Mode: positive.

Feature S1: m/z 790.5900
85.0999;3 "C6H13+"
87.0424;6 "C4H7O2+"
89.0589;25 "C4H9O2+"
90.0611;2
99.1149;2 "C7H15+"
103.0351;2
113.0597;2 "C6H9O2+"
113.1336;3
117.0891;5 "C6H13O2+"
127.1453;2
133.0856;23 "C6H13O3+"
135.0891;2
151.9995;1
161.1153;1 "C8H17O3+"
177.1118;12 "C8H17O4+"
178.1134;2
187.1452;2 "C14H19+"
221.1375;4 "C10H21O5+"
227.2352;2 "C15H31O+"
235.1180;2
271.2671;4
315.2882;1 "C19H39O3+"
363.1769;2 "C20H27O6+"
530.3298;1
547.3513;1
609.3833;1
640.3534;1
726.3987;1
773.5688;4
774.5646;2
775.5707;2
787.4872;6
787.5402;5
788.2590;2
788.4810;5
790.5901;100 "C39H84NO14+ (precursor)"
Interpretation: Ion C39H84NO14+, likely [M+NH4]+ of C39H80O14; structure open. Class: Organooxygen compounds. A better scan would help confirm this. Confidence 0.87. Retention time: 411 s.
Chance of each structure for C39H80O14 [M+NH4]+: CCCCCCCCCCCCCOCCOCCOCCOCCOCCOCCOCCOCCOCCOCCOCCOCCOCCO 0.28; none of these 0.72

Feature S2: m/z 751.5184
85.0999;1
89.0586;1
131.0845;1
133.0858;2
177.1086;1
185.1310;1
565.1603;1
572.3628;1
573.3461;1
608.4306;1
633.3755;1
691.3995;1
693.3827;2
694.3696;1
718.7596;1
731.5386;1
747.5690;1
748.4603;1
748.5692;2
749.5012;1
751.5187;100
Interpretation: Tentative composition C37H76NaO13+. This ion alone may not settle the call. Retention time: 411 s.

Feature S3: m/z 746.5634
85.1021;2 "C6H13+"
89.0590;20 "C4H9O2+"
97.1009;1 "C7H13+"
99.1159;3 "C7H15+"
113.0595;1 "C6H9O2+"
113.1331;1 "C8H17+"
117.0892;2 "C6H13O2+"
119.0694;1 "C5H11O3+"
133.0845;22 "C6H13O3+"
134.0870;2
135.1172;1 "C10H15+"
173.1310;1 "C13H17+"
175.1508;1
177.1098;11 "C8H17O4+"
183.2080;2 "C13H27+"
217.1871;1
221.1400;2
222.1340;1 "C9H20NO5+"
251.0778;1
265.1385;1
271.2629;2 "C17H35O2+"
315.2832;2
344.2677;1
348.1867;1
384.3161;1
547.3270;2 "C24H51O13+"
578.5328;1
611.3804;1
685.4984;2 "C35H73O12+"
686.5287;2
729.5363;8 "C37H77O13+"
730.5453;4
731.5405;2
743.4568;9
744.4521;6
746.5624;100 "C37H80NO13+ (precursor)"
Interpretation: Ion C37H80NO13+, likely [M+NH4]+ of C37H76O13; structure open. Confidence 0.74. Retention time: 412 s.
Chance of each structure for C37H76O13 [M+NH4]+: CCCCCCCCCCCCCOCCOCCOCCOCCOCCOCCOCCOCCOCCOCCOCCOCCO 0.35; CC(C)CCCCCCCCCCOCCOCCOCCOCCOCCOCCOCCOCCOCCOCCOCCOCCO 0.03; none of these 0.62

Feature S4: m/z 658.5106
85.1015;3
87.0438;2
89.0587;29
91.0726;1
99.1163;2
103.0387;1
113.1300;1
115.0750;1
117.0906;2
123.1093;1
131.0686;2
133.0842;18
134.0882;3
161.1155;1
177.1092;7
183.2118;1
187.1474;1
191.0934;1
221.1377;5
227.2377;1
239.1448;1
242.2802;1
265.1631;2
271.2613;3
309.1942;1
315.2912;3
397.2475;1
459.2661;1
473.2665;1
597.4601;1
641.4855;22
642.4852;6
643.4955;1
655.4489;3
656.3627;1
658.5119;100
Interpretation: Neutral losses: NH3 to 641.4855. Low-mass fragments fit 99.1163 C7H15+, 89.0587 C4H9O2+, 87.0438 C4H7O2+, 85.1015 C6H13+. Often a marker: 89.0587 (polyethylene glycol unit); isomers are possible. Retention time: 413 s.

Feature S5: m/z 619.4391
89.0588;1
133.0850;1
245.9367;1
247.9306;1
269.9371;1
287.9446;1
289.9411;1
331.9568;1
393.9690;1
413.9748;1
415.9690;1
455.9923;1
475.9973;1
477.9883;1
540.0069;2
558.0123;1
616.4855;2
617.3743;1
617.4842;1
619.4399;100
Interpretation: The ion is C31H64NaO10+. This ion alone may not settle the call. Retention time: 415 s.

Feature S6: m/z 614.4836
85.0995;5 "C6H13+"
87.0416;2
89.0590;26 "C4H9O2+"
97.1020;2
99.1155;4 "C7H15+"
117.0889;2 "C6H13O2+"
133.0847;24 "C6H13O3+"
134.0914;2
135.1000;2 "C6H15O3+"
141.1623;2 "C10H21+"
142.1667;1
177.1116;7 "C8H17O4+"
183.2107;3 "C13H27+"
193.1667;1
221.1333;3
227.2384;2
265.1641;4 "C12H25O6+"
271.2548;1
283.1767;1
309.1904;2
315.2863;2 "C19H39O3+"
316.2894;1
415.2534;2 "C18H39O10+"
416.2713;1
597.4585;33
598.4582;12
599.4656;3
611.3452;1
611.3925;1
611.4304;1
612.4112;1
612.6067;1
614.4847;100 "C31H68NO10+ (precursor)"
Interpretation: The ion is C31H68NO10+. Class: Organooxygen compounds. Confidence 0.98. Retention time: 415 s.

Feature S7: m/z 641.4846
85.1014;10 "C6H13+"
89.0581;88 "C4H9O2+"
97.0986;13
103.0658;6
125.1282;7
127.1479;8 "C9H19+"
131.0722;6
133.0843;53 "C6H13O3+"
149.1302;7 "C11H17+"
161.1312;10 "C12H17+"
173.1298;6 "C13H17+"
177.1094;49 "C8H17O4+"
178.1145;7
183.2083;9 "C13H27+"
201.0968;5
221.1372;18 "C10H21O5+"
255.2320;57 "C16H31O2+"
265.1490;10
271.2104;6
271.2659;29
274.0645;18
295.1716;6 "C13H27O7+"
305.1915;6 "C15H29O6+"
315.2884;19 "C19H39O3+"
316.2980;8
415.2503;7 "C18H39O10+"
441.2824;7
459.2810;18
510.4160;7
579.3619;9
597.4620;8
625.4423;8 "C32H65O11+"
625.4872;7
626.4533;8
639.3734;44
641.4837;100 "C33H69O11+ (precursor)"
Interpretation: Ion C33H69O11+, likely [M+H]+ of C33H68O11; structure open. Class: Organooxygen compounds. A better scan would help confirm this. Confidence 0.73. Retention time: 415 s.
Chance of each structure for C33H68O11 [M+H]+: C13-Alcohol-10-ethoxylate, CCCCCCCCCCCCCOCCOCCOCCOCCOCCOCCOCCOCCOCCOCCO 0.33; none of these 0.67

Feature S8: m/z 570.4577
83.0833;1
85.1012;7 "C6H13+"
87.0419;2
89.0580;25 "C4H9O2+"
91.0726;2
97.1001;2
99.1155;4 "C7H15+"
117.0903;2 "C6H13O2+"
127.1460;5 "C9H19+"
131.0673;1
133.0625;2
133.0850;27 "C6H13O3+"
134.0906;2
164.9207;3
177.1112;13 "C8H17O4+"
183.2101;7 "C13H27+"
221.1429;3
265.1657;2
271.2654;3
309.1876;2 "C14H29O7+"
315.2843;4
327.1996;2 "C14H31O8+"
371.2228;4 "C16H35O9+"
372.2247;2
509.4107;2
538.3108;1
553.3614;2
553.4326;44
554.4379;16
555.4359;7
570.4577;100 "C29H64NO9+ (precursor)"
Interpretation: Ion C29H64NO9+, likely [M+NH4]+ of C29H60O9; structure open. Class: Organooxygen compounds. Confidence 0.94. Retention time: 416 s.
Chance of each structure for C29H60O9 [M+NH4]+: CCCCCCCCCCCCCOCCOCCOCCOCCOCCOCCOCCOCCO 0.33; CC(C)CCCCCCCCCCOCCOCCOCCOCCOCCOCCOCCOCCO 0.07; none of these 0.60

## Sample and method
Source: Homo sapiens
Instrument: maXis
Study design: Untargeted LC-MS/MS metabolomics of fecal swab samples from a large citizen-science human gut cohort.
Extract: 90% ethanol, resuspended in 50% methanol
Material: feces
Clinical group: unhealthy (not otherwise specified)
Data set: AmericanGut3K dataset
Tags: Fecal
